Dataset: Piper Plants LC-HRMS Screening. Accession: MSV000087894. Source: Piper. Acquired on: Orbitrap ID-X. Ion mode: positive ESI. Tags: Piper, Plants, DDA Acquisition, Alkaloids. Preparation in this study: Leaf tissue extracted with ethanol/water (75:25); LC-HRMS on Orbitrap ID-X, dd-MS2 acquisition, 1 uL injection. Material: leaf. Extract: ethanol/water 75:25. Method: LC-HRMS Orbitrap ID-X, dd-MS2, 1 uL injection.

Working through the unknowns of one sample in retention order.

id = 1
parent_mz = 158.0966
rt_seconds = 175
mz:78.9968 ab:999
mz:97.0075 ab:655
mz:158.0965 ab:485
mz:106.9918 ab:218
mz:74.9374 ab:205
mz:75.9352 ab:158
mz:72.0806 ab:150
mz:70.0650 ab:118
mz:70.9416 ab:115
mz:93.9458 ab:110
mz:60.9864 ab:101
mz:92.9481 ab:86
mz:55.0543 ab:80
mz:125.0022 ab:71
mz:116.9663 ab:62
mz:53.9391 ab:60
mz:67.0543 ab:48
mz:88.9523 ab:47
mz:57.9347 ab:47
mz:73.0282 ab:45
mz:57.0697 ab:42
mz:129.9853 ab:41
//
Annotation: No annotation.

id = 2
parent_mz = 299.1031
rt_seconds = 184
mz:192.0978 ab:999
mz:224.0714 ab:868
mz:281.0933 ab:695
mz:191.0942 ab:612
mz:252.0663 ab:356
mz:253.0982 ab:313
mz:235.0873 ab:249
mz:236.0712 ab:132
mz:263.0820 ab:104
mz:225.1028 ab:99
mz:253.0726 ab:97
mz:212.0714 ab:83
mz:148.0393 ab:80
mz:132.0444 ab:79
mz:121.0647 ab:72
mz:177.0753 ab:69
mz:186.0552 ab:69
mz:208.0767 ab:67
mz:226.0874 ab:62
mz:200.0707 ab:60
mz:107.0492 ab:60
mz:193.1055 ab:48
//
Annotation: Likely formula C16H14N2O4 ([M+H]+, ion C16H15N2O4+).

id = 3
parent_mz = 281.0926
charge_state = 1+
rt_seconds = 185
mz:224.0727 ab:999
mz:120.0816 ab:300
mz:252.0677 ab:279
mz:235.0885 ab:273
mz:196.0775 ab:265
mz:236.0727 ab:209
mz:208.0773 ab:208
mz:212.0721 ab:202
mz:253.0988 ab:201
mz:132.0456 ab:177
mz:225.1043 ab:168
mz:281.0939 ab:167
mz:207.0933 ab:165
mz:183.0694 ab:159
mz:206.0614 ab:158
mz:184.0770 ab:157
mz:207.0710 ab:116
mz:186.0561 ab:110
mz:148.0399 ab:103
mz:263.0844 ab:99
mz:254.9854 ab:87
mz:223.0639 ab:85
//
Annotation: The ion is C16H13N2O3+. This ion alone may not settle the call.

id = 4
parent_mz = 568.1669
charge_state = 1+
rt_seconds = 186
mz:207.0657 ab:999 "C11H11O4+"
mz:341.1028 ab:451 "C19H17O6+"
mz:313.1072 ab:242 "C18H17O5+"
mz:123.0439 ab:227 "C7H7O2+"
mz:147.0442 ab:168 "C9H7O2+"
mz:175.0401 ab:132
mz:167.0710 ab:76 "C9H11O3+"
mz:281.0815 ab:74 "C17H13O4+"
mz:187.0390 ab:72 "C11H7O3+"
mz:330.1362 ab:60
mz:205.0501 ab:57 "C11H9O4+"
//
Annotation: Tentative composition C25H30NO14+. Estimated probability 0.76.

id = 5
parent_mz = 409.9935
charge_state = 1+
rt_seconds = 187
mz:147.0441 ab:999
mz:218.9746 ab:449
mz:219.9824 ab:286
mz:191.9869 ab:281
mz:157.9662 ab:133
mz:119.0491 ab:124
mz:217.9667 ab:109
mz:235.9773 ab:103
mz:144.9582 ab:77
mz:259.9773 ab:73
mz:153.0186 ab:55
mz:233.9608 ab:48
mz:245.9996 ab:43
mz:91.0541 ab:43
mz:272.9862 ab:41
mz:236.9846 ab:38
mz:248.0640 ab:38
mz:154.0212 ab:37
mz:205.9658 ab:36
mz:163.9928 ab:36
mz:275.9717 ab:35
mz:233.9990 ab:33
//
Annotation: Reads as inorganic or metal-containing ion. Estimated probability 0.80.

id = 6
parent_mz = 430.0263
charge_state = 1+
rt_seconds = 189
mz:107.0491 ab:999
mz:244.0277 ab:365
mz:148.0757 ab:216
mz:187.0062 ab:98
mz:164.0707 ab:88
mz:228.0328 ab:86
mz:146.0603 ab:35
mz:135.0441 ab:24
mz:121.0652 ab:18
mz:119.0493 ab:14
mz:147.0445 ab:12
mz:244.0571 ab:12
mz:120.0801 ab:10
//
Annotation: Candidate ion formulas, none certain: C16H16NO9S2+ (score 0.57, explains 100%). Under C16H16NO9S2+: assigned ions: 244.0277 C9H10NO5S+, 228.0328 C9H10NO4S+, 187.0062 C7H7O4S+, 164.0707 C9H10NO2+, 148.0757 C9H10NO+, 107.0491 C7H7O+.

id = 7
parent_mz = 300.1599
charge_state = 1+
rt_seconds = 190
mz:107.0490 ab:999 "C7H7O+ hydroxybenzyl"
mz:58.0650 ab:928 "C3H8N+ dimethyliminium"
mz:143.0491 ab:160 "C10H7O+"
mz:161.0597 ab:150 "C10H9O2+"
mz:123.0440 ab:123 "C7H7O2+"
mz:300.1603 ab:112 "C18H22NO3+ precursor"
mz:145.0648 ab:98 "C10H9O+"
mz:255.1020 ab:93 "C16H15O3+ loss of C2H7N"
mz:121.0647 ab:88 "C8H9O+"
mz:115.0541 ab:50 "C9H7+"
mz:89.0595 ab:33
mz:253.9748 ab:32
mz:137.0597 ab:32
mz:163.0755 ab:28
mz:119.0492 ab:24
mz:257.1178 ab:20
mz:72.0806 ab:19
mz:237.0916 ab:19
mz:180.1023 ab:18
mz:209.0961 ab:18
mz:71.0727 ab:17
mz:235.9654 ab:16
//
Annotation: Likely C[N+]1(C)CCc2cc(O)c(O)cc2C1Cc1ccc(O)cc1 (C18H22NO3, [M]+). Class: Isoquinolines and derivatives. Estimated probability 0.74.
Candidates for C18H22NO3 [M]+, with the chance of each: 74% C[N+]1(C)CCc2cc(O)c(O)cc2C1Cc1ccc(O)cc1 | 26% other

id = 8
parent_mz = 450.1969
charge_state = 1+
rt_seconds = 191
mz:97.0282 ab:999 "C5H5O2+"
mz:69.0333 ab:971 "C4H5O+"
mz:87.0439 ab:736 "C4H7O2+"
mz:115.0388 ab:715 "C5H7O3+"
mz:85.0282 ab:666 "C4H5O2+"
mz:145.0646 ab:406 "C10H9O+"
mz:121.0647 ab:369 "C8H9O+"
mz:217.0864 ab:276 "C13H13O3+"
mz:163.0755 ab:247 "C10H11O2+"
mz:175.0756 ab:231 "C11H11O2+"
mz:133.0496 ab:215 "C5H9O4+"
mz:147.0441 ab:203 "C9H7O2+"
mz:205.0867 ab:112
mz:187.0751 ab:111 "C12H11O2+"
mz:149.0468 ab:105
mz:273.1334 ab:101 "C13H21O6+"
mz:164.0337 ab:86 "C8H6NO3+"
mz:127.0387 ab:84 "C6H7O3+"
mz:353.0884 ab:83
mz:256.1060 ab:80
mz:258.9904 ab:75
mz:145.0521 ab:69
//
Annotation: Likely osmanthuside H, OCC1(O)COC(OCC2OC(OCCc3ccc(O)cc3)C(O)C(O)C2O)C1O or a close isomer (C19H28O11, [M+NH4]+). Class: Phenols. Estimated probability 0.88.

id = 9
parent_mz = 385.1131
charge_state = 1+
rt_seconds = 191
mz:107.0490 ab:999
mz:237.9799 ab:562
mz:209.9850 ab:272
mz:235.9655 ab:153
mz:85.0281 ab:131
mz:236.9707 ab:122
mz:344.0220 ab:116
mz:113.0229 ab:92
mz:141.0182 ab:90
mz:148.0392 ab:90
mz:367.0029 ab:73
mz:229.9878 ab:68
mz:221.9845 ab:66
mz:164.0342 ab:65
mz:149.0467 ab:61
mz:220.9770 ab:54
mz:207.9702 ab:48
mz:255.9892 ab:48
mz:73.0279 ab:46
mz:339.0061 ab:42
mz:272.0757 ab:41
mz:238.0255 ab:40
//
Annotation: Fragments with one fitting formula: 141.0182 C6H5O4+, 113.0229 C5H5O3+, 107.0490 C7H7O+, 85.0281 C4H5O2+.

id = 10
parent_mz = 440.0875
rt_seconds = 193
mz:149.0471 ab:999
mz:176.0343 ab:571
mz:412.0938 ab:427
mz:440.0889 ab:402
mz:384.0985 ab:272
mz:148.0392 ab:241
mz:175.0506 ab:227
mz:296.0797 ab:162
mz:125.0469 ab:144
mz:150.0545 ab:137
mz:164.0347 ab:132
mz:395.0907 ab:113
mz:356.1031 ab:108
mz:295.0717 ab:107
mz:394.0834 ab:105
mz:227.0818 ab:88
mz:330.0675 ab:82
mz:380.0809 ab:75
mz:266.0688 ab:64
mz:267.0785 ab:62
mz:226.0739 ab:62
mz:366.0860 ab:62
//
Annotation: Candidate ion formulas, none certain: C24H14N3O6+ (score 0.70, explains 93%). If right, neutral C24H13N3O6, [M+H]+. Under C24H14N3O6+: fragment formulas: 412.0938 C23H14N3O5+, 394.0834 C23H12N3O4+, 384.0985 C22H14N3O4+, 366.0860 C22H12N3O3+, 356.1031 C21H14N3O3+, 176.0343 C9H6NO3+, 164.0347 C8H6NO3+, 148.0392 C8H6NO2+.

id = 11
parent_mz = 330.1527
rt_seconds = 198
mz:123.0438 ab:999 "C7H7O2+"
mz:175.0754 ab:446 "C11H11O2+"
mz:143.0490 ab:361 "C10H7O+"
mz:137.0596 ab:211 "C8H9O2+"
mz:107.0487 ab:114 "C7H7O+"
mz:253.0861 ab:106
mz:285.1126 ab:103
mz:161.0593 ab:76 "C10H9O2+"
mz:115.0540 ab:61 "C9H7+"
mz:121.0645 ab:49 "C8H9O+"
mz:163.0755 ab:38
mz:225.0913 ab:37
mz:235.0754 ab:32
mz:131.0487 ab:32
mz:159.0436 ab:30
mz:145.0645 ab:28
mz:207.0806 ab:19
mz:160.0509 ab:19
mz:193.1093 ab:17
mz:153.0545 ab:16
mz:123.0650 ab:15
mz:64.0250 ab:13
//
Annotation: Tentative composition C19H24NO2S+. Estimated probability 0.75.

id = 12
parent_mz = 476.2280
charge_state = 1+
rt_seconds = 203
mz:314.1752 ab:999 "C19H24NO3+"
mz:269.1173 ab:482 "C17H17O3+"
mz:476.2279 ab:476 "C25H34NO8+ precursor"
mz:107.0488 ab:398 "C7H7O+"
mz:271.1335 ab:150 "C17H19O3+"
mz:137.0594 ab:120 "C8H9O2+"
mz:143.0489 ab:114 "C10H7O+"
mz:145.0645 ab:83 "C10H9O+"
mz:237.0911 ab:69 "C16H13O2+"
mz:121.0643 ab:63 "C8H9O+"
mz:175.0752 ab:62 "C11H11O2+"
mz:85.0279 ab:52 "C4H5O2+"
mz:151.0751 ab:32
mz:211.1106 ab:28
mz:147.0801 ab:28
mz:239.1066 ab:26
mz:194.1185 ab:23
mz:283.1339 ab:22
mz:192.1021 ab:21
mz:186.7965 ab:15
mz:119.0490 ab:15
mz:130.9870 ab:14
//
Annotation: Tentative composition C25H34NO8+. Estimated probability 0.82.
Candidates for C25H34NO8 [M]+, with the chance of each: 18% COc1cc2c(cc1O)C(Cc1ccc(OC3OC(CO)C(O)C(O)C3O)cc1)[N+](C)(C)CC2 | 82% other

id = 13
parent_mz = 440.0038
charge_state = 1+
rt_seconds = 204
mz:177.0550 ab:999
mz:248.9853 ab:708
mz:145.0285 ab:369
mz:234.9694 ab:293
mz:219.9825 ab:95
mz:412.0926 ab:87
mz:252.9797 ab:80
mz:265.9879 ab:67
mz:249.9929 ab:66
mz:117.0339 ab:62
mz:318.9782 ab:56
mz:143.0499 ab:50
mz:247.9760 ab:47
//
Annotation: Candidate ion formulas, none certain: C15H10N3O11S+ (score 0.30, explains 90%).

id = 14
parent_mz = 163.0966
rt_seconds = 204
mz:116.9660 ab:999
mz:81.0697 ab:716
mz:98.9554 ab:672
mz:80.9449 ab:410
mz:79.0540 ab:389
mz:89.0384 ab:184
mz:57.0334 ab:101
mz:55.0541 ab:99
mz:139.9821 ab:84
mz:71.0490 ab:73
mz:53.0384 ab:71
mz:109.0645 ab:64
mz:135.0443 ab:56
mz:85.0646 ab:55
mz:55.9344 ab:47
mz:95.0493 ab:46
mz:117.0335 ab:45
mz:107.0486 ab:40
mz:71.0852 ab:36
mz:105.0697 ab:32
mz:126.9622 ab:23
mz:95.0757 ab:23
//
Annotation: Tentative composition C7H15O4+. Much of the strong signal is not assigned to this ion.

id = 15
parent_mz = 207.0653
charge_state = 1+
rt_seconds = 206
mz:91.0547 ab:999 "C7H7+"
mz:119.0499 ab:538 "C8H7O+ loss of C3H4O3"
mz:147.0451 ab:186
mz:132.0215 ab:54
mz:118.0420 ab:44
mz:65.0388 ab:41 "C5H5+"
mz:149.0242 ab:41
mz:89.0390 ab:41 "C7H5+"
mz:135.0448 ab:34
mz:79.0546 ab:30
mz:107.0491 ab:25
mz:146.0369 ab:25
mz:115.9646 ab:25
mz:164.0471 ab:24
mz:136.0529 ab:19
mz:117.0341 ab:18
mz:175.0399 ab:18
mz:108.0574 ab:17
mz:174.0314 ab:17
mz:105.0699 ab:16
mz:103.0552 ab:16
mz:179.0720 ab:15
//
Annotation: The ion is C11H11O4+. A better scan would help confirm this. Estimated probability 0.97.

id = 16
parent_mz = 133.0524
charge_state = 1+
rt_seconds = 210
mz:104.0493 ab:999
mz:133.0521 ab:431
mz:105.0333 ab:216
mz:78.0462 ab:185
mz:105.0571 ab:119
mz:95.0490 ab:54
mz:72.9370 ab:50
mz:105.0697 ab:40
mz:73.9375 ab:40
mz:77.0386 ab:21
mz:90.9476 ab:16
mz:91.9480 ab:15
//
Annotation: Losses from the precursor: CO to 105.0571. Fragments with one fitting formula: 104.0493 C7H6N+.

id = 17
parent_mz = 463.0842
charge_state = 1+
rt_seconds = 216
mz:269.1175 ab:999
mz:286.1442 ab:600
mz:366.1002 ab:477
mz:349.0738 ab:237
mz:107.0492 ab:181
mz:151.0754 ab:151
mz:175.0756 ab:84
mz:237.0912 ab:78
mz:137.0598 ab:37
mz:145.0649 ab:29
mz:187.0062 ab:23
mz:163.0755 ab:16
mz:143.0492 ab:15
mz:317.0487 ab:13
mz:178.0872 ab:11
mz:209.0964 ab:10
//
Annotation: Fragments with one fitting formula: 151.0754 C9H11O2+, 107.0492 C7H7O+. Candidate ion formulas, none certain: C20H20ClN4O5S+ (score 0.09, explains 100%).

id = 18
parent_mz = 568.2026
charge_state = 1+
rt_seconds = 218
mz:274.1077 ab:999 "C15H16NO4+"
mz:121.0644 ab:705 "C8H9O+"
mz:137.0230 ab:583 "C7H5O3+"
mz:138.0911 ab:308
mz:87.0439 ab:62 "C4H7O2+"
mz:97.0281 ab:42 "C5H5O2+"
mz:115.0385 ab:35
mz:85.0279 ab:35
mz:548.9575 ab:32
mz:214.0220 ab:26
mz:435.0906 ab:25
mz:120.0103 ab:24
//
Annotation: Tentative composition C26H34NO13+. Estimated probability 0.74.

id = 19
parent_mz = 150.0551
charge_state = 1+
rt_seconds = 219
mz:104.0499 ab:999 "C7H6N+ loss of CH2O2"
mz:132.0452 ab:867
mz:122.0608 ab:481 "C7H8NO+ loss of CO"
mz:67.9351 ab:318
mz:94.0655 ab:211 "C6H8N+ loss of C2O2"
mz:55.9347 ab:149
mz:150.0560 ab:134 "C8H8NO2+ precursor"
mz:72.9374 ab:102
mz:91.0545 ab:98 "C7H7+ loss of CHNO2"
mz:105.0701 ab:83
mz:71.9297 ab:67
mz:65.0385 ab:64 "C5H5+ loss of C3H3NO2"
mz:80.0497 ab:55 "C5H6N+ loss of C3H2O2"
mz:90.9481 ab:52
mz:72.9302 ab:52
mz:96.0447 ab:47 "C5H6NO+ loss of C3H2O"
mz:135.1045 ab:44
mz:122.0320 ab:40
mz:95.0497 ab:38
mz:126.9730 ab:37
mz:66.0425 ab:37
mz:79.0549 ab:32
//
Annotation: The ion is C8H8NO2+. A better scan would help confirm this. Estimated probability 0.98.

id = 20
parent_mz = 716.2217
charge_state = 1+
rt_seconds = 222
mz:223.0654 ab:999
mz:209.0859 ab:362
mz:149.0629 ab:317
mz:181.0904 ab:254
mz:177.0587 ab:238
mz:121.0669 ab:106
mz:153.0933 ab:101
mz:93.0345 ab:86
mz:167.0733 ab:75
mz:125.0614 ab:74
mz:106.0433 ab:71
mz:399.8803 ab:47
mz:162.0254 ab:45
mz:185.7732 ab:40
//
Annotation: Unknown.

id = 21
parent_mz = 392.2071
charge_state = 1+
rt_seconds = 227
mz:177.0911 ab:999 "C11H13O2+"
mz:149.0232 ab:298 "C8H5O3+"
mz:150.0268 ab:123
mz:162.0678 ab:58
mz:179.1069 ab:39
mz:195.1024 ab:37
mz:229.1216 ab:30
mz:300.0991 ab:27
mz:225.0904 ab:26
mz:146.0218 ab:25
//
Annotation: Tentatively Hexahydrocurcumin, COc1cc(CCC(=O)CC(O)CCc2ccc(O)c(OC)c2)ccc1O (C21H26O6, [M+NH4]+). Class: Benzene and substituted derivatives. Estimated probability 0.66.
Candidates for C21H26O6 [M+NH4]+, with the chance of each: 66% Hexahydrocurcumin, COc1cc(CCC(=O)CC(O)CCc2ccc(O)c(OC)c2)ccc1O | 8% CC=C(C)C(=O)OCC(=CC)C(=O)OCC=Cc1ccc(OC)c(OC)c1 | 6% CC=C(C)C(=O)OCC=C(C)C(=O)OCC=Cc1ccc(OC)c(OC)c1 | 20% other

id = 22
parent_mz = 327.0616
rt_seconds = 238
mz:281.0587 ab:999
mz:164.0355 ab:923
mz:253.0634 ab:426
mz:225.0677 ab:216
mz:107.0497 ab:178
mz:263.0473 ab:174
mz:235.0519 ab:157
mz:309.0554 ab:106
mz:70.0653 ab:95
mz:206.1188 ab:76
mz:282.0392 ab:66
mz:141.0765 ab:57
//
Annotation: The ion at 164.0355 would be the monomer if this is a proton-bound dimer. Fragments with one fitting formula: 141.0765 C5H9N4O+, 70.0653 C4H8N+.
